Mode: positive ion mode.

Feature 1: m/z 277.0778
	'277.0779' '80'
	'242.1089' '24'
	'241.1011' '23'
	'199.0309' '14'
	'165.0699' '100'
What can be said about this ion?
Tentatively (2-Chlorophenyl)diphenylmethanol, OC(c1ccccc1)(c1ccccc1)c1ccccc1Cl (C19H15ClO, [M+H-H2O]+). Likely class: Triphenyl compounds. Retention 7.9 min.
Possible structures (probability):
0.68 (2-Chlorophenyl)diphenylmethanol, OC(c1ccccc1)(c1ccccc1)c1ccccc1Cl as [M+H-H2O]+
0.07 (4-chlorophenyl)-diphenylmethanol, OC(c1ccccc1)(c1ccccc1)c1ccc(Cl)cc1 as [M+H-H2O]+
0.07 9-(2-chlorophenyl)-9H-fluorene, Clc1ccccc1C1c2ccccc2-c2ccccc21 as [M+H]+
0.18 not listed
Peak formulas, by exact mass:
165.0699 = C13H9+
199.0309 = C13H8Cl+ (loss of C6H6)
241.1011 = C19H13+ (loss of HCl)
242.1089 = C19H14+•
277.0779 = C19H14Cl+ (precursor)

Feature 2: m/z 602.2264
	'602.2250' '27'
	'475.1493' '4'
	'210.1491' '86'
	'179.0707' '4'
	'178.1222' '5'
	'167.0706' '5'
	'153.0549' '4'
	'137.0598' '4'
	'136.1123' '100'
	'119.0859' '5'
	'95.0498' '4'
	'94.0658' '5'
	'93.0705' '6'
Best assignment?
Small ions: 136.1123 C9H14N+, 93.0705 C7H9+. Retention 8.3 min.

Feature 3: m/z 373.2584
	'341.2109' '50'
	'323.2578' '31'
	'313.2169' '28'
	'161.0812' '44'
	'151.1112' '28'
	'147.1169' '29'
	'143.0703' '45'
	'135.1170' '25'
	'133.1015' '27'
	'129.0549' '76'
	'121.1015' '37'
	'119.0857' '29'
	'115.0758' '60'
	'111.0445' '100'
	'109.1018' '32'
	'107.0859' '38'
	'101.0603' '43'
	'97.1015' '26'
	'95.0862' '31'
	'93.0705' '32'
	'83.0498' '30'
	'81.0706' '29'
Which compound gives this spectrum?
Best ion formula, uncertain: C20H37O6+. Retention 10.8 min.
Peak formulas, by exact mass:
81.0706 = C6H9+
83.0498 = C5H7O+
93.0705 = C7H9+
95.0862 = C7H11+
97.1015 = C7H13+
101.0603 = C5H9O2+
107.0859 = C8H11+
109.1018 = C8H13+
111.0445 = C6H7O2+
115.0758 = C6H11O2+
119.0857 = C9H11+
121.1015 = C9H13+
129.0549 = C6H9O3+
133.1015 = C10H13+
135.1170 = C10H15+
143.0703 = C7H11O3+
147.1169 = C11H15+
151.1112 = C10H15O+
161.0812 = C7H13O4+

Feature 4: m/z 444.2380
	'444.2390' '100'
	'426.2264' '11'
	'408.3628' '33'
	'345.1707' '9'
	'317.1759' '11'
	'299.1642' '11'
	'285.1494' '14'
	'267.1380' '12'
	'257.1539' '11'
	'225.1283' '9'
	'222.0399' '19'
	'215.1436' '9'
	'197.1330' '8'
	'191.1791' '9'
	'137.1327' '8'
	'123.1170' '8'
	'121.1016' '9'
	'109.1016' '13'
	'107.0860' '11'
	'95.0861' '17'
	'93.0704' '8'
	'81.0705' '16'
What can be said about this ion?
Best ion formula, uncertain: C25H34NO6+. Retention 10.4 min.
Peak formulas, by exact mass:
81.0705 = C6H9+
93.0704 = C7H9+
95.0861 = C7H11+
107.0860 = C8H11+
109.1016 = C8H13+
121.1016 = C9H13+
123.1170 = C9H15+
137.1327 = C10H17+
191.1791 = C14H23+
197.1330 = C15H17+
215.1436 = C15H19O+
222.0399 = C10H8NO5+
225.1283 = C16H17O+
257.1539 = C17H21O2+
267.1380 = C18H19O2+
285.1494 = C18H21O3+
299.1642 = C19H23O3+
317.1759 = C19H25O4+
345.1707 = C20H25O5+ (loss of C5H9NO)
444.2390 = C25H34NO6+ (precursor)

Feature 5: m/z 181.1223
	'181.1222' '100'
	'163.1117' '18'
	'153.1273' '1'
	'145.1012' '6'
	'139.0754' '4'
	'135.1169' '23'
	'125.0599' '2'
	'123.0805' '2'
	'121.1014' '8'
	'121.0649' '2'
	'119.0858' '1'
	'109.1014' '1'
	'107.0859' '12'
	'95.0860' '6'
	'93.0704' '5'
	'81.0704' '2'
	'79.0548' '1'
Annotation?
[M+H]+ of C11H16O2, probably Dihydroactinidiolide, CC1(C)CCCC2(C)OC(=O)C=C12. Likely class: Benzofurans. Retention 7.8 min.
Possible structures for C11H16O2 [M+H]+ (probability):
0.84 Dihydroactinidiolide, CC1(C)CCCC2(C)OC(=O)C=C12
0.16 not listed
Peak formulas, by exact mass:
79.0548 = C6H7+
81.0704 = C6H9+
93.0704 = C7H9+ (loss of C4H8O2)
95.0860 = C7H11+ (loss of C4H6O2)
107.0859 = C8H11+ (loss of C3H6O2)
109.1014 = C8H13+ (loss of C3H4O2)
119.0858 = C9H11+ (loss of C2H6O2)
121.0649 = C8H9O+ (loss of C3H8O)
121.1014 = C9H13+ (loss of C2H4O2)
123.0805 = C8H11O+ (loss of C3H6O)
125.0599 = C7H9O2+ (loss of C4H8)
135.1169 = C10H15+ (loss of CH2O2)
139.0754 = C8H11O2+ (loss of C3H6)
145.1012 = C11H13+ (loss of 2 H2O)
153.1273 = C10H17O+ (loss of CO)
163.1117 = C11H15O+ (loss of H2O)
181.1222 = C11H17O2+ (precursor)

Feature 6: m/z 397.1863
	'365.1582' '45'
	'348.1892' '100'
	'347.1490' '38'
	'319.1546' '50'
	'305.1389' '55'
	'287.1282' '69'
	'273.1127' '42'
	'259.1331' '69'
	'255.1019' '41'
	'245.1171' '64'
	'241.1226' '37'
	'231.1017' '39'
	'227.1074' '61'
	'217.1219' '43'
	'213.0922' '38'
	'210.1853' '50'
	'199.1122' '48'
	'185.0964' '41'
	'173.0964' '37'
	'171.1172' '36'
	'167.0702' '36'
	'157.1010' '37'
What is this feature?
Ion C20H29O8+, likely [M+H]+ of C20H28O8; structure open. Retention 8.6 min.
Peak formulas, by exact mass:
157.1010 = C12H13+
167.0702 = C9H11O3+
171.1172 = C13H15+
173.0964 = C12H13O+
185.0964 = C13H13O+
199.1122 = C14H15O+
213.0922 = C14H13O2+
231.1017 = C14H15O3+
245.1171 = C15H17O3+
259.1331 = C16H19O3+
287.1282 = C17H19O4+
305.1389 = C17H21O5+ (loss of C3H8O3)
319.1546 = C18H23O5+ (loss of C2H6O3)
347.1490 = C19H23O6+ (loss of CH6O2)

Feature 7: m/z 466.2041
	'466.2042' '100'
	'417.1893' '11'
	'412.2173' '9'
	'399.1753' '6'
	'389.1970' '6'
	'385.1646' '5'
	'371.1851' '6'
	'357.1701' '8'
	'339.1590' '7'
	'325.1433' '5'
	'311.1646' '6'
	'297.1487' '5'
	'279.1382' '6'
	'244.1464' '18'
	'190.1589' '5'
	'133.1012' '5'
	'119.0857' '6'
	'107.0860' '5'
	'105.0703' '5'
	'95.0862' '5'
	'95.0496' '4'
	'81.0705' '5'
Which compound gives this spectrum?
Small ions: 133.1012 C10H13+, 119.0857 C9H11+, 107.0860 C8H11+, 105.0703 C8H9+, 95.0862 C7H11+, 95.0496 C6H7O+, 81.0705 C6H9+. Retention 9.7 min.

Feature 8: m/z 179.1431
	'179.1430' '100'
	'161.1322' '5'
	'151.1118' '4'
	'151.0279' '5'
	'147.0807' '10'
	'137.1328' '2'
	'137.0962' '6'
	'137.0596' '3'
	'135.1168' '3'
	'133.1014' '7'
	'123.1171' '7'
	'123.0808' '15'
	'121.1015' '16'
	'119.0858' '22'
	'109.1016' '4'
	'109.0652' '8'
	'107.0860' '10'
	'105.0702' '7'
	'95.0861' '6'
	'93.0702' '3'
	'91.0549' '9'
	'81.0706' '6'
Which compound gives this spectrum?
Ion C12H19O+, likely [M+H]+ of C12H18O; structure open. Retention 10.0 min.
Peak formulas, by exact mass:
81.0706 = C6H9+ (loss of C6H10O)
91.0549 = C7H7+ (loss of C5H12O)
93.0702 = C7H9+ (loss of C5H10O)
95.0861 = C7H11+ (loss of C5H8O)
105.0702 = C8H9+ (loss of C4H10O)
107.0860 = C8H11+ (loss of C4H8O)
109.0652 = C7H9O+ (loss of C5H10)
109.1016 = C8H13+ (loss of C4H6O)
119.0858 = C9H11+ (loss of C3H8O)
121.1015 = C9H13+ (loss of C3H6O)
123.0808 = C8H11O+ (loss of C4H8)
123.1171 = C9H15+ (loss of C3H4O)
133.1014 = C10H13+ (loss of C2H6O)
135.1168 = C10H15+ (loss of C2H4O)
137.0962 = C9H13O+ (loss of C3H6)
137.1328 = C10H17+ (loss of C2H2O)
151.1118 = C10H15O+ (loss of C2H4)
161.1322 = C12H17+ (loss of H2O)
179.1430 = C12H19O+ (precursor)

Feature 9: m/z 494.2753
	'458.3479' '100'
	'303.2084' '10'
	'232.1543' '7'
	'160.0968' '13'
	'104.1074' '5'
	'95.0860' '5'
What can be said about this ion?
Small ions: 104.1074 C5H14NO+, 95.0860 C7H11+. Retention 10.5 min.

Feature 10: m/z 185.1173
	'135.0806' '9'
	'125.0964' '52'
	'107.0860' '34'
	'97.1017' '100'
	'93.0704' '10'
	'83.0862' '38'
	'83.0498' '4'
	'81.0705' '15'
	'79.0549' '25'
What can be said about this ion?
Tentatively COC(=O)CCCCCCCC(=O)O (C10H18O4, [M+H-H2O]+). Retention 9.2 min.
Possible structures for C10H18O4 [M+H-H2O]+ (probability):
0.60 COC(=O)CCCCCCCC(=O)O
0.06 Sebacic acid, O=C(O)CCCCCCCCC(=O)O
0.34 not listed
Peak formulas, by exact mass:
79.0549 = C6H7+
81.0705 = C6H9+
83.0498 = C5H7O+
83.0862 = C6H11+
93.0704 = C7H9+ (loss of C3H8O3)
97.1017 = C7H13+ (loss of C3H4O3)
107.0860 = C8H11+ (loss of C2H6O3)
125.0964 = C8H13O+ (loss of C2H4O2)
135.0806 = C9H11O+ (loss of CH6O2)

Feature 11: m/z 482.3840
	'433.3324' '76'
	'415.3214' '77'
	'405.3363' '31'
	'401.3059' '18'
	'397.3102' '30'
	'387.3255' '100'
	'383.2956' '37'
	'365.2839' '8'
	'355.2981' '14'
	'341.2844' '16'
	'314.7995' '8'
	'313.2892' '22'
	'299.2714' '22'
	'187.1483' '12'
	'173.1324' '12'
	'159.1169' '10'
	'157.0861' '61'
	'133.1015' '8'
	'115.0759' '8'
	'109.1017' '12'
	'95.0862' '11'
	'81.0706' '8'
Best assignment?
Ion C28H52NO5+, likely [M+NH4]+ of C28H48O5; structure open. Retention 12.3 min.
Peak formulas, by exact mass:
81.0706 = C6H9+
95.0862 = C7H11+
109.1017 = C8H13+
115.0759 = C6H11O2+
133.1015 = C10H13+
157.0861 = C8H13O3+
159.1169 = C12H15+
173.1324 = C13H17+
187.1483 = C14H19+
383.2956 = C26H39O2+ (loss of C2H13NO3)
401.3059 = C26H41O3+ (loss of C2H11NO2)
415.3214 = C27H43O3+ (loss of CH9NO2)
433.3324 = C27H45O4+ (loss of CH7NO)

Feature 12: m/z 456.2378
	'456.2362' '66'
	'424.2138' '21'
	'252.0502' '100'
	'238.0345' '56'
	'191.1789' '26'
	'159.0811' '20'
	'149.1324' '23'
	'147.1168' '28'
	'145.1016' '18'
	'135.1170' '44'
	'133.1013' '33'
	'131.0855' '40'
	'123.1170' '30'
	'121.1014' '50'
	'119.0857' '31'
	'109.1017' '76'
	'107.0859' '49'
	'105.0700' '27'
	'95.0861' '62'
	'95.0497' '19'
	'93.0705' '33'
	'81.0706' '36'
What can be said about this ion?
Neutral losses: CH4O to 424.2138. Small ions: 145.1016 C11H13+, 135.1170 C10H15+, 133.1013 C10H13+, 131.0855 C10H11+, 123.1170 C9H15+, 121.1014 C9H13+, 119.0857 C9H11+, 109.1017 C8H13+, 107.0859 C8H11+, 105.0700 C8H9+, 95.0861 C7H11+, 95.0497 C6H7O+, 93.0705 C7H9+. Retention 10.8 min.

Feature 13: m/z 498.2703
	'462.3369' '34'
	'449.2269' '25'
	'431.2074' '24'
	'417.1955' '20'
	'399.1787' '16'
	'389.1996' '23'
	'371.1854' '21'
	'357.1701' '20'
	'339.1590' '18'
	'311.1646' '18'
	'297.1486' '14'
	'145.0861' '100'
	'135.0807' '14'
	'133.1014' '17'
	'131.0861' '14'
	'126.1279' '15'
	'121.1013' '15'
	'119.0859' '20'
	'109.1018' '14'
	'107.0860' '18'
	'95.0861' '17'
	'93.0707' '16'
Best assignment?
Best ion formula, uncertain: C25H40NO9+. Another ion of the same compound would help confirm this. Retention 9.8 min.
Peak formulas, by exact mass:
93.0707 = C7H9+
95.0861 = C7H11+
107.0860 = C8H11+
109.1018 = C8H13+
119.0859 = C9H11+
121.1013 = C9H13+
126.1279 = C8H16N+
131.0861 = C10H11+
133.1014 = C10H13+
135.0807 = C9H11O+
145.0861 = C7H13O3+
431.2074 = C24H31O7+ (loss of CH9NO2)

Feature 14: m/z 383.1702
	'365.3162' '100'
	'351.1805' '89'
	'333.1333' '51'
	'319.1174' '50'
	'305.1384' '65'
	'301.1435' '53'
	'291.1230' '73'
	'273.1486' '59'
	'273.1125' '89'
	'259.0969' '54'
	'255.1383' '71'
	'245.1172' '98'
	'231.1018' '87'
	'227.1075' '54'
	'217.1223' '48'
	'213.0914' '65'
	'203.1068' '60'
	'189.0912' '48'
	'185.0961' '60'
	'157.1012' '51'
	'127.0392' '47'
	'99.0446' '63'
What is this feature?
Best ion formula, uncertain: C19H27O8+. Retention 7.8 min.
Possible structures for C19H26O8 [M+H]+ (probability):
0.14 Spathulin, C=C1C(=O)OC2C(OC(C)=O)C(C)C3C(O)CC(O)C3(C)C(OC(C)=O)C12
0.04 C=C1C(=O)OC2CC3(C)C(O)CCC(O)(COC(C)=O)C3C(OC(C)=O)C12
0.04 CC(=O)OC1CC2C(=O)C1(C)C(OC(C)=O)C1C(CC2(C)O)OC(=O)C1C
0.78 not listed
Peak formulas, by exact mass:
99.0446 = C5H7O2+
127.0392 = C6H7O3+
157.1012 = C12H13+
185.0961 = C13H13O+
189.0912 = C12H13O2+
203.1068 = C13H15O2+
217.1223 = C14H17O2+
231.1018 = C14H15O3+
245.1172 = C15H17O3+
255.1383 = C17H19O2+
273.1125 = C16H17O4+
273.1486 = C17H21O3+
291.1230 = C16H19O5+ (loss of C3H8O3)
301.1435 = C18H21O4+ (loss of CH6O4)
305.1384 = C17H21O5+ (loss of C2H6O3)

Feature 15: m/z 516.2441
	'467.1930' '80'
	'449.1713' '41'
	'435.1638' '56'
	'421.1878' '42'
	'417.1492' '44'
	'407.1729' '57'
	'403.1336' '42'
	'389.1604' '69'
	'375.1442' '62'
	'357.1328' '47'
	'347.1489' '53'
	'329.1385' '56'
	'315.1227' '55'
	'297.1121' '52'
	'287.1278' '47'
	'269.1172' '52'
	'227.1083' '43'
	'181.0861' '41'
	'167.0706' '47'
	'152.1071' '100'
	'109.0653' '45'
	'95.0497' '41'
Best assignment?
Best ion formula, uncertain: C24H38NO11+. Another ion of the same compound would help confirm this. Retention 8.8 min.
Peak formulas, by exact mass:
95.0497 = C6H7O+
109.0653 = C7H9O+
152.1071 = C9H14NO+
167.0706 = C9H11O3+
181.0861 = C10H13O3+
227.1083 = C15H15O2+
269.1172 = C17H17O3+
389.1604 = C21H25O7+
421.1878 = C22H29O8+ (loss of C2H9NO3)
467.1930 = C23H31O10+ (loss of CH7NO)

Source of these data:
Source given for the study: environmental samples
Mass spectrometer: Q Exactive
Preparation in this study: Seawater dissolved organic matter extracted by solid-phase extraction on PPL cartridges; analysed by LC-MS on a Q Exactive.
Extract: solid-phase extraction, PPL cartridge
Material: seawater dissolved organic matter
Setting: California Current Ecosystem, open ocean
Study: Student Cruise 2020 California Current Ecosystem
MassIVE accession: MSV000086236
